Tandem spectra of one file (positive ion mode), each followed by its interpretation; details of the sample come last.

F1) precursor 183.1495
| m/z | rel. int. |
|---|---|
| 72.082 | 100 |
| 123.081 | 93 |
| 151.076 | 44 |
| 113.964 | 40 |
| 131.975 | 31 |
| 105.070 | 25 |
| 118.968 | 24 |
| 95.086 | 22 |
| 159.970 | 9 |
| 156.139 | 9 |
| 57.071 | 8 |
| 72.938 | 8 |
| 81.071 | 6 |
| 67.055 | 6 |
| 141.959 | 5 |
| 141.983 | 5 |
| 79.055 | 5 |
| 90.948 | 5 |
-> C10H19N2O+; most likely C10H18N2O as [M+H]+. No structure assigned. Confidence 0.77. RT 3.4 min.
Annotated peaks: 156.139 C9H18NO+ (HCN lost); 123.081 C8H11O+ (C2H8N2 lost); 105.070 C8H9+ (C2H10N2O lost); 95.086 C7H11+ (C3H8N2O lost); 81.071 C6H9+; 79.055 C6H7+; 72.082 C4H10N+; 67.055 C5H7+; 57.071 C4H9+

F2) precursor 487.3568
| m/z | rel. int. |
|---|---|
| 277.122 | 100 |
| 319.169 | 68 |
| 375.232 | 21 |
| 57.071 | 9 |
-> Formula candidates: C26H51N2O4S+ (100% of fragment height). The first would be C26H50N2O4S as [M+H]+. If C26H51N2O4S+: fragments: 375.232 C18H35N2O4S+, 319.169 C14H27N2O4S+, 277.122 C11H21N2O4S+, 57.071 C4H9+. RT 9.5 min.

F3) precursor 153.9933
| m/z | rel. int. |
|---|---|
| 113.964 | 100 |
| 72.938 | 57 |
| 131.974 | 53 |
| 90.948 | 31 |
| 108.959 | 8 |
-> Reads as inorganic or metal-containing ion. Confidence 0.80. RT 11.9 min.

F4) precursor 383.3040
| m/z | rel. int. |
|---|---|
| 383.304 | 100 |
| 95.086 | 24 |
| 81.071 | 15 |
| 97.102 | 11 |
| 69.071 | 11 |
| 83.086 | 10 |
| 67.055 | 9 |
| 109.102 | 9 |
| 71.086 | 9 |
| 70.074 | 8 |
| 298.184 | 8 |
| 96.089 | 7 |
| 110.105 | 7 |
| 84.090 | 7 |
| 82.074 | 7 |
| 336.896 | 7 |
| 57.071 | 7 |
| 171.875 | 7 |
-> By mass alone: 109.102 C8H13+, 97.102 C7H13+, 95.086 C7H11+, 83.086 C6H11+, 81.071 C6H9+, 71.086 C5H11+, 69.071 C5H9+, 67.055 C5H7+, 57.071 C4H9+. RT 8.4 min.

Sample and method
Species: Homo sapiens
Acquired on: Q Exactive
Sample metadata: material: cerebrospinal fluid; extract: methanol-water (4:1); method: C18 reverse phase, positive mode, Q Exactive; clinical group: healthy
Study: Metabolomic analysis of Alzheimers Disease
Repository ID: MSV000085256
